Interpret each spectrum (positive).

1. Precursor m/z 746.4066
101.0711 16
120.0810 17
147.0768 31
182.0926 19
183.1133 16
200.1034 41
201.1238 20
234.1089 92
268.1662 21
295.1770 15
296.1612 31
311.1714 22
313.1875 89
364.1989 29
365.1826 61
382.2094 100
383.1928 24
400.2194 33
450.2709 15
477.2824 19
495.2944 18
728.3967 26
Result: Neutral losses: H2O to 728.3967. Small ions: 120.0810 C8H10N+, 101.0711 C4H9N2O+. No confident formula. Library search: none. RT 130 s.

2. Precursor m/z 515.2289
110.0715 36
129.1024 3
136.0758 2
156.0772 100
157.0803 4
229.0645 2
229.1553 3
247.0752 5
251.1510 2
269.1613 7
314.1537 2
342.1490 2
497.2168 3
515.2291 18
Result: Formula candidates: C29H31N4O5+, score 0.19. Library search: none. RT 131 s.

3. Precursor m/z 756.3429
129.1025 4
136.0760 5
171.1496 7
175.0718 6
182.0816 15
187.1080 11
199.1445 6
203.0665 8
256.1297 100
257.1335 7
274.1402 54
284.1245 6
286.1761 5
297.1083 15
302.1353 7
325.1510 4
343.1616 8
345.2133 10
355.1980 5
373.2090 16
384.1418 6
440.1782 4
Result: Small ions: 171.1496 C9H19N2O+, 136.0760 C8H10NO+. No confident formula. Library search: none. RT 133 s.

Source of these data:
Organism or sample type: Streptomyces sp.
Mass spectrometer: Q Exactive
Medium: ISP-2 agar
Time: 14 days
Method: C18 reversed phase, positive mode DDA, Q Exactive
Material: culture extract
Extract: methanol
Dataset: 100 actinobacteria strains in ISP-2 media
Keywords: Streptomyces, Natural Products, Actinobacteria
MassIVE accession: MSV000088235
